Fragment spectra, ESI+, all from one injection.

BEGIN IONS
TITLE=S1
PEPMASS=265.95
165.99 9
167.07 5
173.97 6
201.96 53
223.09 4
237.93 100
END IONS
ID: Likely inorganic or metal-containing ion. A better scan would help confirm this. Estimated probability 0.78. Retention 3395 s. Energy setting: 35.

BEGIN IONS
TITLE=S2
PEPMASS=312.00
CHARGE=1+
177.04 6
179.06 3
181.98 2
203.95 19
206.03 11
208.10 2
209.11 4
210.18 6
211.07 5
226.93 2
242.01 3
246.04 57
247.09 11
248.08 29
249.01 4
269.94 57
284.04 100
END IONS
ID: Likely inorganic or metal-containing ion. A better scan would help confirm this. Estimated probability 0.78. Retention 3397 s. Energy setting: 35.

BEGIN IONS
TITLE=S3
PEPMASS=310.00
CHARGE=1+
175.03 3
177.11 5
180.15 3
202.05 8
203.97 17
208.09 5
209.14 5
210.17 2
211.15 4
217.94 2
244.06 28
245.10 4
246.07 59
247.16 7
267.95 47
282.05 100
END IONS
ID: Likely inorganic or metal-containing ion. A better scan would help confirm this. Estimated probability 0.78. Retention 3403 s. Energy setting: 35.

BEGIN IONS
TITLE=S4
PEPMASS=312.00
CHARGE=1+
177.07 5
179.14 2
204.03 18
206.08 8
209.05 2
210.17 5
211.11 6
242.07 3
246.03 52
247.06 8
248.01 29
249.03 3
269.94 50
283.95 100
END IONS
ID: Likely inorganic or metal-containing ion. A better scan would help confirm this. Estimated probability 0.78. Retention 3396 s. Energy setting: 35.

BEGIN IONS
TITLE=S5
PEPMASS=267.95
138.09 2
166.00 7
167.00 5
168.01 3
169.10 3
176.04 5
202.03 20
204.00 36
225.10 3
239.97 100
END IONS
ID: Likely inorganic or metal-containing ion. A better scan would help confirm this. Estimated probability 0.78. Retention 3404 s. Energy setting: 35.

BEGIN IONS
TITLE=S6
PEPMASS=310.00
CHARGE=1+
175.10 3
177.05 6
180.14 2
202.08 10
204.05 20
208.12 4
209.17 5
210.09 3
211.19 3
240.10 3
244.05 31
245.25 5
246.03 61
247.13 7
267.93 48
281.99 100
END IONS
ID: Likely inorganic or metal-containing ion. A better scan would help confirm this. Estimated probability 0.78. Retention 3402 s. Energy setting: 35.

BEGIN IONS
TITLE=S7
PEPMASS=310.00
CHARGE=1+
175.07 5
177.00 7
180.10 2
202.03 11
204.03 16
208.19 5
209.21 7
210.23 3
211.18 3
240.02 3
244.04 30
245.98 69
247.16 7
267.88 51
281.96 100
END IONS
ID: Likely inorganic or metal-containing ion. A better scan would help confirm this. Estimated probability 0.78. Retention 3400 s. Energy setting: 35.

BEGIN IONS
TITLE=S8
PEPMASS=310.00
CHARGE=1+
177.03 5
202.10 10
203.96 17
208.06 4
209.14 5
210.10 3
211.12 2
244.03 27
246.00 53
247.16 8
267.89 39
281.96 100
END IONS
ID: Likely inorganic or metal-containing ion. A better scan would help confirm this. Estimated probability 0.78. Retention 3395 s. Energy setting: 35.

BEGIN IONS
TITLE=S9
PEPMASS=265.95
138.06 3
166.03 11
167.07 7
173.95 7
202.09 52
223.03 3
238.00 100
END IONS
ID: Likely inorganic or metal-containing ion. A better scan would help confirm this. Estimated probability 0.78. Retention 3403 s. Energy setting: 35.

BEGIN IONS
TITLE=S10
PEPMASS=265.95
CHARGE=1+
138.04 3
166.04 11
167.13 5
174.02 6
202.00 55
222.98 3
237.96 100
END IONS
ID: Likely inorganic or metal-containing ion. A better scan would help confirm this. Estimated probability 0.78. Retention 3399 s. Energy setting: 35.

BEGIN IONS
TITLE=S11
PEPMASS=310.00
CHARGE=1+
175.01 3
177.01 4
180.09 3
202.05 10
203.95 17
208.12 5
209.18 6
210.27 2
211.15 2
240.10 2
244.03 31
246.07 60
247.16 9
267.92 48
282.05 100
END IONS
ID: Likely inorganic or metal-containing ion. A better scan would help confirm this. Estimated probability 0.78. Retention 3405 s. Energy setting: 35.

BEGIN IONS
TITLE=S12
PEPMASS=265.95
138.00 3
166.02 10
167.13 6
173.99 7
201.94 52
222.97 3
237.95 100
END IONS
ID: Likely inorganic or metal-containing ion. Estimated probability 0.65. Retention 3398 s. Energy setting: 35.

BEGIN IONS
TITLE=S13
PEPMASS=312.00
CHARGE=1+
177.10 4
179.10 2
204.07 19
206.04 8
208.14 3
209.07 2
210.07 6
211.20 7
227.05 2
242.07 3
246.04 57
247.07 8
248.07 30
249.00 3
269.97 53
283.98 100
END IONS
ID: Likely inorganic or metal-containing ion. Estimated probability 0.80. Retention 3401 s. Energy setting: 35.

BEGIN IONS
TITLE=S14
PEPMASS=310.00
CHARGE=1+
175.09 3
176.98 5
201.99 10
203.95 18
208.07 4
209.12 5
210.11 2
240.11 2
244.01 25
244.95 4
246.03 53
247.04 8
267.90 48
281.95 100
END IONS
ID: Likely inorganic or metal-containing ion. A better scan would help confirm this. Estimated probability 0.78. Retention 3399 s. Energy setting: 35.

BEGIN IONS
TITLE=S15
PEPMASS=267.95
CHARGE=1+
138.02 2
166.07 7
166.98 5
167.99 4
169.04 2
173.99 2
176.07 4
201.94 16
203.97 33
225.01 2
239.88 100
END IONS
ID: Likely inorganic or metal-containing ion. A better scan would help confirm this. Estimated probability 0.78. Retention 3401 s. Energy setting: 35.

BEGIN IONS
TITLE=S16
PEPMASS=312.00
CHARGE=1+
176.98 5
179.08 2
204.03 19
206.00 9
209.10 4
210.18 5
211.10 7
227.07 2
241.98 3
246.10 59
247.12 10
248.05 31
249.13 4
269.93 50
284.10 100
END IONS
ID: Likely inorganic or metal-containing ion. A better scan would help confirm this. Estimated probability 0.78. Retention 3402 s. Energy setting: 35.

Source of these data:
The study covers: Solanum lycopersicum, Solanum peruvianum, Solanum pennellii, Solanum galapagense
Acquired on: LTQ-FT (Thermo Fisher Scientific)
Run details: tissue: fruit; organism: Solanum lycopersicum; cultivar: Furikoma
Data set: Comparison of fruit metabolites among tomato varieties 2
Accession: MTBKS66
